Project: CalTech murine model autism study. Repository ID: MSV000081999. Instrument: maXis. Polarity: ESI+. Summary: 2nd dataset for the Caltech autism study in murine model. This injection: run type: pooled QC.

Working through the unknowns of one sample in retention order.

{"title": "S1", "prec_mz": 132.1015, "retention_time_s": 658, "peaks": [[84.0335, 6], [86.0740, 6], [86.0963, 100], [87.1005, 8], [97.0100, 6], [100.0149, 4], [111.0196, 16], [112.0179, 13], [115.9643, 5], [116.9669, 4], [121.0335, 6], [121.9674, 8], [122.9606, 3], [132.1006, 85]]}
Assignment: Tentatively Leucine, CC(C)CC(N)C(=O)O or a related isomer (C6H13NO2, [M+H]+). Likely class: Carboxylic acids and derivatives. A better scan would help confirm this.
Ranked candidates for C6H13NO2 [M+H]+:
- Leucine, CC(C)CC(N)C(=O)O 0.56
- Isoleucine, CCC(C)C(N)C(=O)O 0.07
- not listed 0.37
Annotated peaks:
- 132.1006 C6H14NO2+ precursor
- 86.0963 C5H12N+

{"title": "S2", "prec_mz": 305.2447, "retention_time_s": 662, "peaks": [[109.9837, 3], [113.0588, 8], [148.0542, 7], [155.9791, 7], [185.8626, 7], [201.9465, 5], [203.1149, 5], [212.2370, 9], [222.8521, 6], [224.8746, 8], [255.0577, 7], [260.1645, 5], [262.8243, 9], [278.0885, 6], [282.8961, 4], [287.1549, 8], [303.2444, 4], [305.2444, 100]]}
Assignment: Composition C18H34NaO2+; not identified further. This ion alone may not settle the call.

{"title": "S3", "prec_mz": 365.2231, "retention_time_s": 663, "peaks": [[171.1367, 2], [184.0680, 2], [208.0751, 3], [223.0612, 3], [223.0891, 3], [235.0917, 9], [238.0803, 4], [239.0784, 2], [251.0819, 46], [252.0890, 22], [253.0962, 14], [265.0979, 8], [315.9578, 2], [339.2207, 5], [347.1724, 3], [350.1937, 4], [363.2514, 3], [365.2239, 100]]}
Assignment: Tentatively 1-(methylamino)-4-(octylamino)anthracene-9,10-dione, CCCCCCCCNc1ccc(NC)c2c1C(=O)c1ccccc1C2=O or a related isomer (C23H28N2O2, [M+H]+). Likely class: Anthracenes.
Ranked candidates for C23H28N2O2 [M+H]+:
- 1-(methylamino)-4-(octylamino)anthracene-9,10-dione, CCCCCCCCNc1ccc(NC)c2c1C(=O)c1ccccc1C2=O 0.24
- 1-(2-ethylhexylamino)-4-(methylamino)anthracene-9,10-dione, CCCCC(CC)CNc1ccc(NC)c2c1C(=O)c1ccccc1C2=O 0.20
- not listed 0.56
Annotated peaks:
- 365.2239 C23H29N2O2+ precursor
- 265.0979 C16H13N2O2+
- 253.0962 C15H13N2O2+
- 251.0819 C15H11N2O2+
- 208.0751 C14H10NO+

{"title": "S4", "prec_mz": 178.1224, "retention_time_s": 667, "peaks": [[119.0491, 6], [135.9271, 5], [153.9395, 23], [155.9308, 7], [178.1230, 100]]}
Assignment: Best ion formula, uncertain: C11H16NO+.

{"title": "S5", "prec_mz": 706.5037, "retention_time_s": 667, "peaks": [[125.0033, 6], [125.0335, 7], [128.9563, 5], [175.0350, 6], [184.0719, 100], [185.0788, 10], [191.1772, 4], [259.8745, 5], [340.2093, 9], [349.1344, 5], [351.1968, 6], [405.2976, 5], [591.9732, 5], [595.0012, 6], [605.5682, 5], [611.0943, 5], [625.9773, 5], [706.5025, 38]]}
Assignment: A weak lead: PS O-31:1, C37H72NO9P, [M+H]+.
Annotated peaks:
- 706.5025 C37H73NO9P+ precursor
- 351.1968 C23H27O3+
- 340.2093 C18H30NO5+
- 184.0719 C5H15NO4P+
- 175.0350 C3H12O6P+

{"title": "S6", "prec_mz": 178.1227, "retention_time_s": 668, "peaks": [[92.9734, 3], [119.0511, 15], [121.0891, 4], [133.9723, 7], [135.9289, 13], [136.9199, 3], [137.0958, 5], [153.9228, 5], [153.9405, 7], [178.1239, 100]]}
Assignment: Composition C11H16NO+; not identified further. A better scan would help confirm this.

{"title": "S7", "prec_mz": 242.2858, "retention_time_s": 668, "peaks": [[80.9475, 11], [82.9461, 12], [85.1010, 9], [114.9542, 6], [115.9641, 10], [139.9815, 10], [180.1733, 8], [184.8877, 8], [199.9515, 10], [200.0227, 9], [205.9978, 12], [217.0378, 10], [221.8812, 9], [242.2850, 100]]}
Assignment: Best ion formula, uncertain: C16H36N+. A better scan would help confirm this.

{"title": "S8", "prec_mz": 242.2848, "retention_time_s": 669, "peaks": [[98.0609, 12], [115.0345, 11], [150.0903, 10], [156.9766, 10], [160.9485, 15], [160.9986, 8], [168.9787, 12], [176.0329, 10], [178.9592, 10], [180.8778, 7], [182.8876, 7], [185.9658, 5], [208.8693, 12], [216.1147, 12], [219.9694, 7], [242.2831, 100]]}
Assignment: Best ion formula, uncertain: C16H36N+. A better scan would help confirm this.

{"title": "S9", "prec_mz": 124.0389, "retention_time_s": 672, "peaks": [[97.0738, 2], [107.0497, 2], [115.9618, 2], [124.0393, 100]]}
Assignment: Best ion formula, uncertain: C6H6NO2+.

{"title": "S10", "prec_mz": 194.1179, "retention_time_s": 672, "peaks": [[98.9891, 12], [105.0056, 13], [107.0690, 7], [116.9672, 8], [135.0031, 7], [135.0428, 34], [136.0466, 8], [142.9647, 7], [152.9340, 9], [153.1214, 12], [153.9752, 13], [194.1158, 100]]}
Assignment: Best ion formula, uncertain: C11H16NO2+.

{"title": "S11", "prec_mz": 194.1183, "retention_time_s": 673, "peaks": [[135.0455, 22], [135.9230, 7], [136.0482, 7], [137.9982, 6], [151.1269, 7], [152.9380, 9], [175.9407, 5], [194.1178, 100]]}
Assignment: Best ion formula, uncertain: C11H16NO2+.

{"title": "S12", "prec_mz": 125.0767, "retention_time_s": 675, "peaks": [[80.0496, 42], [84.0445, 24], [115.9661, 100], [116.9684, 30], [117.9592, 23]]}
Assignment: Likely inorganic or metal-containing ion. A better scan would help confirm this.

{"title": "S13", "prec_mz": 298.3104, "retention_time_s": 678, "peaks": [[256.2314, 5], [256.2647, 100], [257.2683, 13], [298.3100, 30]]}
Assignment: Ion C19H40NO+, likely [M+H]+ of C19H39NO; structure open. A better scan would help confirm this.
Annotated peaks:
- 298.3100 C19H40NO+ precursor
- 256.2647 C16H34NO+

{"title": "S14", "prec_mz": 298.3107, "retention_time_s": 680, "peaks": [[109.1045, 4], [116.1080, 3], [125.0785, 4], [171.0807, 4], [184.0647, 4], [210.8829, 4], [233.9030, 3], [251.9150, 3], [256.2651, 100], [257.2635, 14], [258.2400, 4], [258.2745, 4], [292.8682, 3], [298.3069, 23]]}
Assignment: Composition C19H40NO+; not identified further. A better scan would help confirm this.

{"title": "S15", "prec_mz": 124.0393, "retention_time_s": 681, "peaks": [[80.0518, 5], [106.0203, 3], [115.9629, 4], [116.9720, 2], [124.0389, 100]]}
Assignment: Composition C6H6NO2+; not identified further.

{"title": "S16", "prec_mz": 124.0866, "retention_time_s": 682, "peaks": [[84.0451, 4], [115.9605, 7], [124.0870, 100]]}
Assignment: Best ion formula, uncertain: C6H10N3+. May be an in-source fragment.

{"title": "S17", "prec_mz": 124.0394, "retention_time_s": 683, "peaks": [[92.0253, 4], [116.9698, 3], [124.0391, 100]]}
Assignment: Composition C6H6NO2+; not identified further. A better scan would help confirm this.

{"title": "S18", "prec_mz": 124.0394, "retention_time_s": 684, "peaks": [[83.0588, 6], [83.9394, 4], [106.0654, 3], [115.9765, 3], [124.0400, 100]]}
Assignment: Best ion formula, uncertain: C6H6NO2+.

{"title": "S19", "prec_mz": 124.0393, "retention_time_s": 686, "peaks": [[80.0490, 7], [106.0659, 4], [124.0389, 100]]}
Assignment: [M+H]+ of C6H5NO2, probably nicotinic acid, O=C(O)c1cccnc1. A better scan would help confirm this.
Ranked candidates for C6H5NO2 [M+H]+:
- nicotinic acid, O=C(O)c1cccnc1 0.74
- not listed 0.26
Annotated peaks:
- 124.0389 C6H6NO2+ precursor
- 80.0490 C5H6N+

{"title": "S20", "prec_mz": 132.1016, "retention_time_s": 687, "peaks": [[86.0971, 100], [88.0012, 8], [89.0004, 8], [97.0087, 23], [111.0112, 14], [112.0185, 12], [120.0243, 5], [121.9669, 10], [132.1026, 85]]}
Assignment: Tentatively Leucine, CC(C)CC(N)C(=O)O or a related isomer (C6H13NO2, [M+H]+). Likely class: Carboxylic acids and derivatives. A better scan would help confirm this.
Ranked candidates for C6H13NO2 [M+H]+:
- Leucine, CC(C)CC(N)C(=O)O 0.62
- Isoleucine, CCC(C)C(N)C(=O)O 0.05
- not listed 0.33
Annotated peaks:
- 132.1026 C6H14NO2+ precursor
- 86.0971 C5H12N+

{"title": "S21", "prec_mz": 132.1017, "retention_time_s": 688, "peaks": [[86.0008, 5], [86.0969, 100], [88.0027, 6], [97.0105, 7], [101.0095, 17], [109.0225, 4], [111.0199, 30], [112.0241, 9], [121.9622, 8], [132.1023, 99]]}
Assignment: Ion C6H14NO2+, likely [M+H]+ of C6H13NO2; structure open. Likely class: Carboxylic acids and derivatives. A better scan would help confirm this.
Ranked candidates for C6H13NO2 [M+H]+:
- Leucine, CC(C)CC(N)C(=O)O 0.42
- Isoleucine, CCC(C)C(N)C(=O)O 0.08
- not listed 0.50
Annotated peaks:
- 132.1023 C6H14NO2+ precursor
- 86.0969 C5H12N+

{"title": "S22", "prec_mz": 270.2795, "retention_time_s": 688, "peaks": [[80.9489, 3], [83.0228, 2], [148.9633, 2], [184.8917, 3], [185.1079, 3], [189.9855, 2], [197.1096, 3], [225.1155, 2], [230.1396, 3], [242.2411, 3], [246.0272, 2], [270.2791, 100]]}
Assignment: Best ion formula, uncertain: C17H36NO+. A better scan would help confirm this.

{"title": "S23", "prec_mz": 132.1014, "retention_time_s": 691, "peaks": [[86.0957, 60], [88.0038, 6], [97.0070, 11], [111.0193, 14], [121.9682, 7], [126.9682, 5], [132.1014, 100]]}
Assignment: Tentatively Leucine, CC(C)CC(N)C(=O)O or a related isomer (C6H13NO2, [M+H]+). Likely class: Carboxylic acids and derivatives. A better scan would help confirm this.
Ranked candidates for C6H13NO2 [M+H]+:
- Leucine, CC(C)CC(N)C(=O)O 0.54
- Isoleucine, CCC(C)C(N)C(=O)O 0.10
- not listed 0.36
Annotated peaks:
- 132.1014 C6H14NO2+ precursor
- 86.0957 C5H12N+

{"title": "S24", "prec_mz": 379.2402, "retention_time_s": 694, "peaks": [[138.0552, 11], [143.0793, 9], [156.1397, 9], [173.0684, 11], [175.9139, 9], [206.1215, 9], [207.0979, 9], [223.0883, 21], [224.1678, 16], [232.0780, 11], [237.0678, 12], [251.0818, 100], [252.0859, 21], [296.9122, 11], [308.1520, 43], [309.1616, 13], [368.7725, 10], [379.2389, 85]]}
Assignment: Best ion formula, uncertain: C24H31N2O2+.
Ranked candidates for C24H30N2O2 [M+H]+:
- 1,4-bis(pentylamino)anthracene-9,10-dione, CCCCCNc1ccc(NCCCCC)c2c1C(=O)c1ccccc1C2=O 0.12
- CCCCCNc1ccc(NCCC(C)C)c2c1C(=O)c1ccccc1C2=O (in silico) 0.05
- not listed 0.83
Annotated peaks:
- 379.2389 C24H31N2O2+ precursor
- 309.1616 C19H21N2O2+
- 251.0818 C15H11N2O2+
- 138.0552 C7H8NO2+

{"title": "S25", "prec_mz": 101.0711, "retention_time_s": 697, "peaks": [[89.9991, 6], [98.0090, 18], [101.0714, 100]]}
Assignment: Ion C4H9N2O+, likely [M+H]+ of C4H8N2O; structure open.
